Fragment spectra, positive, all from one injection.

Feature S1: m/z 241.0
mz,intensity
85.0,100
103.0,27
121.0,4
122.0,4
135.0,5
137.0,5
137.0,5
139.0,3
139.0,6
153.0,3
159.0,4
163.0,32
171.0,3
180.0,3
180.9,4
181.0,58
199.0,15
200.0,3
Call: Likely inorganic or metal-containing ion. Retention 0.6 min.

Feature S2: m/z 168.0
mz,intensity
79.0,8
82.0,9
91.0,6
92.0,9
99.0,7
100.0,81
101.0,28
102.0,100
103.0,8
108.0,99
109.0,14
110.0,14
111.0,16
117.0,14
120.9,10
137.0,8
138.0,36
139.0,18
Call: Likely magnesium adduct ion: MgC5H8N2OS+. Retention 0.7 min.

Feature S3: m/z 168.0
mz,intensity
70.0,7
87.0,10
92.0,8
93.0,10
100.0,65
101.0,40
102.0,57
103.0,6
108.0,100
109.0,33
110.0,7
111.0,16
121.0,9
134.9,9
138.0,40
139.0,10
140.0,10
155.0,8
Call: Likely magnesium adduct ion: MgC5H8N2OS+. Retention 0.7 min.

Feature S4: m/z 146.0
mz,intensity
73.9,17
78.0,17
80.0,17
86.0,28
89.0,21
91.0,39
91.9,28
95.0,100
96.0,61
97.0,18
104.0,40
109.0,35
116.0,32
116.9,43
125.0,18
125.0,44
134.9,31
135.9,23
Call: Likely inorganic or metal-containing ion. A better scan would help confirm this. Retention 0.8 min.

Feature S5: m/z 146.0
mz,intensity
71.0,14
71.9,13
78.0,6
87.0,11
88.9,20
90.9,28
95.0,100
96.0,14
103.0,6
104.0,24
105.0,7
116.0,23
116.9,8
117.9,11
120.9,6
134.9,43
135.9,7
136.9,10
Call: Likely inorganic or metal-containing ion. A better scan would help confirm this. Retention 0.8 min.

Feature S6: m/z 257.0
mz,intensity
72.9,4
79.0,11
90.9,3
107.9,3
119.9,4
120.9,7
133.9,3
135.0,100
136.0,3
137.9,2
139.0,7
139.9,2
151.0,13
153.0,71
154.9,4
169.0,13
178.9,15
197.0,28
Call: Likely inorganic or metal-containing ion. Retention 0.8 min.

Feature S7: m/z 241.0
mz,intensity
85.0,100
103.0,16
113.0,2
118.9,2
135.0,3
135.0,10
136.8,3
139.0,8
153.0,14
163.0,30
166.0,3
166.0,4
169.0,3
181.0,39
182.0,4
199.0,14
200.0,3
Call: Likely inorganic or metal-containing ion. Retention 0.8 min.

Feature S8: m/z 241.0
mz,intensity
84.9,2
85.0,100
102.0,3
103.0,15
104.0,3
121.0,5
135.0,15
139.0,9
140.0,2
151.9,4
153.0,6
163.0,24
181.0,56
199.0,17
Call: Likely inorganic or metal-containing ion. Retention 0.9 min.

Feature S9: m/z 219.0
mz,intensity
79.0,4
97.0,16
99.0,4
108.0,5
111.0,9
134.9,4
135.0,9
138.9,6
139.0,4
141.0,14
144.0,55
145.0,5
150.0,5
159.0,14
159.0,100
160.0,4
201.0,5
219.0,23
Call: Likely inorganic or metal-containing ion. A better scan would help confirm this. Retention 0.9 min.

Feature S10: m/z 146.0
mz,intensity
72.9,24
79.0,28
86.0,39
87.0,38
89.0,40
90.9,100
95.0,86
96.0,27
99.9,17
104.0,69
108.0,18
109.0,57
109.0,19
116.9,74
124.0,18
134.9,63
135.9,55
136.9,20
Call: Likely inorganic or metal-containing ion. A better scan would help confirm this. Retention 1.0 min.

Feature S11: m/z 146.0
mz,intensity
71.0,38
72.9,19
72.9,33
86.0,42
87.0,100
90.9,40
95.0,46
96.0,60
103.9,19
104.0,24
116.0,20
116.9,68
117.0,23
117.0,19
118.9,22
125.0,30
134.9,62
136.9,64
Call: Likely inorganic or metal-containing ion. A better scan would help confirm this. Retention 1.0 min.

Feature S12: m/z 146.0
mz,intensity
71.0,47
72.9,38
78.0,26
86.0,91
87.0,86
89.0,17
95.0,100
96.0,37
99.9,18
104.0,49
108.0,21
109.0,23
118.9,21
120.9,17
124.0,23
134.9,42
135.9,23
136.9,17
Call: Likely inorganic or metal-containing ion. A better scan would help confirm this. Retention 1.3 min.

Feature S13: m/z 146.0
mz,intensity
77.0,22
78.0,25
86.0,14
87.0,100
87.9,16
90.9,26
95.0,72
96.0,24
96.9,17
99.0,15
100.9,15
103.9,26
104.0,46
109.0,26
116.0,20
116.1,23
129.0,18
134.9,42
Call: Likely inorganic or metal-containing ion. A better scan would help confirm this. Retention 1.3 min.

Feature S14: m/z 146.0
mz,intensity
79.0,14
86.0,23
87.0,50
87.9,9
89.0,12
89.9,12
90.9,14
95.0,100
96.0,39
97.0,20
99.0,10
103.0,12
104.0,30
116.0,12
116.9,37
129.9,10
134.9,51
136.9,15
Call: Likely inorganic or metal-containing ion. A better scan would help confirm this. Retention 1.3 min.

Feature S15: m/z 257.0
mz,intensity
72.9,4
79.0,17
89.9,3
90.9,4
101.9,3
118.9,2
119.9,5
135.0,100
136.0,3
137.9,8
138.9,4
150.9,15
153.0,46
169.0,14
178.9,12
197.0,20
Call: Likely inorganic or metal-containing ion. Retention 1.4 min.

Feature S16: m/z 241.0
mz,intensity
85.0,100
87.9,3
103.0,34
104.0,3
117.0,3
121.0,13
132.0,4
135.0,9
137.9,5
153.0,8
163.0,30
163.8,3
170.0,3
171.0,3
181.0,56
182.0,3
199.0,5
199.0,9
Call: Likely inorganic or metal-containing ion. Retention 1.4 min.

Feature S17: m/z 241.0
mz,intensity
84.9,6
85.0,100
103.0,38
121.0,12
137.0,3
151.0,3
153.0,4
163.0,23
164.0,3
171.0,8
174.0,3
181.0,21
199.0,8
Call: Likely inorganic or metal-containing ion. Retention 1.4 min.

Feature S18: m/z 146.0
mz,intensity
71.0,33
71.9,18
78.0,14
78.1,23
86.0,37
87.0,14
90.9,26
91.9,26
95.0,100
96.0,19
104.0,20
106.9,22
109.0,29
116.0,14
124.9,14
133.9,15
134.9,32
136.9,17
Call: Likely inorganic or metal-containing ion. A better scan would help confirm this. Retention 1.5 min.

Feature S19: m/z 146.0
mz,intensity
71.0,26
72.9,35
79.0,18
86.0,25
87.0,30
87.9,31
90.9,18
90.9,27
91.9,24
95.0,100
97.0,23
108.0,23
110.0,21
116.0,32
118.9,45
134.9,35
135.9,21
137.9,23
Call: Likely inorganic or metal-containing ion. A better scan would help confirm this. Retention 1.5 min.

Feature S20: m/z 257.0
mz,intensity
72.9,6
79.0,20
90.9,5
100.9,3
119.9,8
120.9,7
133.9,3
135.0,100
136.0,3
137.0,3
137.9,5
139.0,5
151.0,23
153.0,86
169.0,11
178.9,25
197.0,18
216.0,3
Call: Likely inorganic or metal-containing ion. Retention 1.6 min.

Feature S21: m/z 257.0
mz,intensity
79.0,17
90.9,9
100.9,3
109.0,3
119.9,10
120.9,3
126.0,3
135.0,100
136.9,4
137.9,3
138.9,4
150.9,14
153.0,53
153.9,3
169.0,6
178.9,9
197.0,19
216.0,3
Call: Likely inorganic or metal-containing ion. Retention 1.7 min.

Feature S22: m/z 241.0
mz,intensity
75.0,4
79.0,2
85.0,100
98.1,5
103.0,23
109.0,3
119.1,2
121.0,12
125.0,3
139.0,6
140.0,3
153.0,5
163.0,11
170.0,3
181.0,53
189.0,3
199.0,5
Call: Likely inorganic or metal-containing ion. Retention 1.7 min.

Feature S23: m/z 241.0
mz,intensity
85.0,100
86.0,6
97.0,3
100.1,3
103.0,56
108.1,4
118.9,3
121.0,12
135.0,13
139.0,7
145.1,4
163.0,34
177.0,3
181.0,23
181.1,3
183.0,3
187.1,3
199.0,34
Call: Likely inorganic or metal-containing ion. Retention 1.9 min.

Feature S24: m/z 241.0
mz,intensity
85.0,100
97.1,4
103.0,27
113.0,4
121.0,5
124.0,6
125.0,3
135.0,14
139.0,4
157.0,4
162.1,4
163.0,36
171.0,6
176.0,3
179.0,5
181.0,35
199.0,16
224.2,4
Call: Likely inorganic or metal-containing ion. Retention 1.9 min.

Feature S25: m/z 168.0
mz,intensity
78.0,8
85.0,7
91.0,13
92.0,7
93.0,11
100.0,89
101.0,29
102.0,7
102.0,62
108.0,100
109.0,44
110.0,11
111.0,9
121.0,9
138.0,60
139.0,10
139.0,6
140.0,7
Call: Likely magnesium adduct ion: MgC5H8N2OS+. Retention 2.0 min.

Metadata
Instrument: Maxis II HD Bruker q-TOF
Study design: A library of pure natural product standards isolated from various species was analyzed by untargeted LC-MS/MS in positive ion mode to build spectral libraries. of 96-well plates were pooled by column, and blank runs are included.
Run type: standard
Project: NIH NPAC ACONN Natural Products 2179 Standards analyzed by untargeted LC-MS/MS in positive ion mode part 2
